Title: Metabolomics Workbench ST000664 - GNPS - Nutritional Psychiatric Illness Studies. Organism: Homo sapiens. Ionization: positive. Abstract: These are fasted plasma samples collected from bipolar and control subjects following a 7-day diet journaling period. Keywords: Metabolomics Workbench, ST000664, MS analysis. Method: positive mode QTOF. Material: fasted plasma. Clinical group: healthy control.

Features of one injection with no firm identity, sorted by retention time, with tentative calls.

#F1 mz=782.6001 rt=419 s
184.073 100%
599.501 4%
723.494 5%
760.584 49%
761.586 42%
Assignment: Ion formula probably C45H85NO7P+. Estimated probability 0.90.
Assigned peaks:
  184.073 C5H15NO4P+

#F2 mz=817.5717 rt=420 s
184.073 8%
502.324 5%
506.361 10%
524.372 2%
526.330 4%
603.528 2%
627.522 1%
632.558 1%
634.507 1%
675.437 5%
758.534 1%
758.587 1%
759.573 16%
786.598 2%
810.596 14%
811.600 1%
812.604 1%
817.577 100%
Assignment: Ion formula probably C44H83NO10P+. What was isolated is the M+1 isotope of that ion. Estimated probability 0.50.

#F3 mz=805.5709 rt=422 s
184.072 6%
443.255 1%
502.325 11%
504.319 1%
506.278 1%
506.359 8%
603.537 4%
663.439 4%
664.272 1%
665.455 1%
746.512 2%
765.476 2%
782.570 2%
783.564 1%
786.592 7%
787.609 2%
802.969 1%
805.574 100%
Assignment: Ion formula probably C42H82N2O10P+. Another ion of the same compound would help confirm this. Estimated probability 0.61.
Assigned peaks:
  805.574 C42H82N2O10P+ (precursor)
  746.512 C40H75O10P+•
  665.455 C33H66N2O9P+
  663.439 C33H64N2O9P+
  506.359 C26H53NO6P+
  184.072 C5H15NO4P+

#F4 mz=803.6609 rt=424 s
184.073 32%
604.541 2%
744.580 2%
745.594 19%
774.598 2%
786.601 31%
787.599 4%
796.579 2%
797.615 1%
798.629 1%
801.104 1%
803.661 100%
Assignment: Ion C45H92N2O7P+, likely [M+H]+ of C45H91N2O7P; structure open. Estimated probability 0.74.
Assigned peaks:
  803.661 C45H92N2O7P+ (precursor)
  604.541 C35H75NO4P+
  184.073 C5H15NO4P+

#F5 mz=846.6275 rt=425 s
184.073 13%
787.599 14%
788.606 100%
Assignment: Ion formula probably C43H90N3NaO9P+. Another ion of the same compound would help confirm this. Estimated probability 0.68.

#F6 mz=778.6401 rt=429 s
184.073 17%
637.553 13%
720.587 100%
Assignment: Probably SM 37:1;O3, C42H85N2O7P, as [M+NH4]+. Estimated probability 0.74.
Assigned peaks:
  720.587 C40H83NO7P+ (loss of C2H6N2)
  637.553 C36H78O6P+

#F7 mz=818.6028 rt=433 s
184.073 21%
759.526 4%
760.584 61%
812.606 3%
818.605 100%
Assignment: Ion formula probably C48H85NO7P+. This scan alone may not settle the call.

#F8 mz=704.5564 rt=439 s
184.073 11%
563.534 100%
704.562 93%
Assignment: Ion formula C39H79NO7P+; adduct and structure open. Likely class: Glycerophospholipids. This scan alone may not settle the call. Estimated probability 0.93.
Assigned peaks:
  704.562 C39H79NO7P+ (precursor)
  184.073 C5H15NO4P+
